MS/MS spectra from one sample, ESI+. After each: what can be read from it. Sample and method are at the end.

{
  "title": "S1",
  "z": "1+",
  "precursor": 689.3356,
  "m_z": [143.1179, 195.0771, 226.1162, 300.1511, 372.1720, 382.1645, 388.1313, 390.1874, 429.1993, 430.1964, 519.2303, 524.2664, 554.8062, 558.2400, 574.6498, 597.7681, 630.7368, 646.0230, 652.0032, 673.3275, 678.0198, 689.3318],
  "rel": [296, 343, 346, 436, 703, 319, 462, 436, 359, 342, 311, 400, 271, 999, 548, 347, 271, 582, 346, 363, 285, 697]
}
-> Fragments with one fitting formula: 143.1179 C7H15N2O+. Formula: undetermined. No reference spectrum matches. RT 1164 s.

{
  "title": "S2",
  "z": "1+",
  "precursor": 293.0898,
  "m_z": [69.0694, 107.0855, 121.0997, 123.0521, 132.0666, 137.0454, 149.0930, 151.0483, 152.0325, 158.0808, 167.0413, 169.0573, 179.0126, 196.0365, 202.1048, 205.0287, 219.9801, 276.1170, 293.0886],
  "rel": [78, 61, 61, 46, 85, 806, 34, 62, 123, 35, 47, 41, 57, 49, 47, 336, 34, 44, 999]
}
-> Fragments with one fitting formula: 137.0454 C5H5N4O+, 107.0855 C8H11+, 69.0694 C5H9+. Formula: undetermined. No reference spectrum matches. RT 1200 s.

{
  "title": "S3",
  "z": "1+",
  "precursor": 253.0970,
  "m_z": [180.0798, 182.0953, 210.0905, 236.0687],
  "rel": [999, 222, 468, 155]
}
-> [M+H]+ of C15H12N2O2; best candidate, uncertain: Oxcarbazepine, NC(=O)N1c2ccccc2CC(=O)c2ccccc21. RT 1201 s.
Annotated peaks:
- 180.0798 = C13H10N+ loss of C2H3NO2
- 182.0953 = C13H12N+ loss of C2HNO2
- 210.0905 = C14H12NO+ loss of HNCO
Structure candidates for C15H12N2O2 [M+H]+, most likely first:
- 61% Oxcarbazepine, NC(=O)N1c2ccccc2CC(=O)c2ccccc21
- 19% Carbamazepine-10,11-epoxide, NC(=O)N1c2ccccc2C2OC2c2ccccc21
- 20% none of these

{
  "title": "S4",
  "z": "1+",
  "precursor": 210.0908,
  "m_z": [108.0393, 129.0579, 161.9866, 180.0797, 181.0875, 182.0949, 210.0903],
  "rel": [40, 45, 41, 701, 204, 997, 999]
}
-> Ion formula probably C14H12NO+. This spectrum alone may not be enough to confirm it. RT 1203 s.

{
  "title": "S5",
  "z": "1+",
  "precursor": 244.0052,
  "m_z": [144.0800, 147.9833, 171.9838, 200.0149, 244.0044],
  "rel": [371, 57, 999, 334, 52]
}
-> Losses from the precursor: CO2 to 200.0149. Formula: undetermined. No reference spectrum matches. RT 1209 s.

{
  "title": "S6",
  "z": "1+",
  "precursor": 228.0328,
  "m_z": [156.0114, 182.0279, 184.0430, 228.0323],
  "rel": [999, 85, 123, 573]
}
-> Ion formula probably C9H10NO4S+. RT 1212 s.
Annotated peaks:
- 156.0114 = C6H6NO2S+ loss of C3H4O2
- 184.0430 = C8H10NO2S+ loss of CO2
- 228.0323 = C9H10NO4S+ precursor

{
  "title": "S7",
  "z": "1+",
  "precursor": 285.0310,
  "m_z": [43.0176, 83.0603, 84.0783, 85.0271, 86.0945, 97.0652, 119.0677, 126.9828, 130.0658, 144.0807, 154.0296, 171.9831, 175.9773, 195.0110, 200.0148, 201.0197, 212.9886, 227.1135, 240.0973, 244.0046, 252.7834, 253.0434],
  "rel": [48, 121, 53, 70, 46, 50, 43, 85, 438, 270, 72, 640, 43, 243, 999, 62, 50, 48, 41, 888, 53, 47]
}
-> Fragments with one fitting formula: 83.0603 C4H7N2+. Formula: undetermined. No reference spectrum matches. RT 1215 s.

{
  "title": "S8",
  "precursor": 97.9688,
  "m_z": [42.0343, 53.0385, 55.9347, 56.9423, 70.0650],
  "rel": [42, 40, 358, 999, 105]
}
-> Reads as inorganic or metal-containing ion. RT 1217 s.

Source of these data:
Organism or sample type: Homo sapiens
Mass spectrometer: 6545 Q-TOF LC/MS
Study: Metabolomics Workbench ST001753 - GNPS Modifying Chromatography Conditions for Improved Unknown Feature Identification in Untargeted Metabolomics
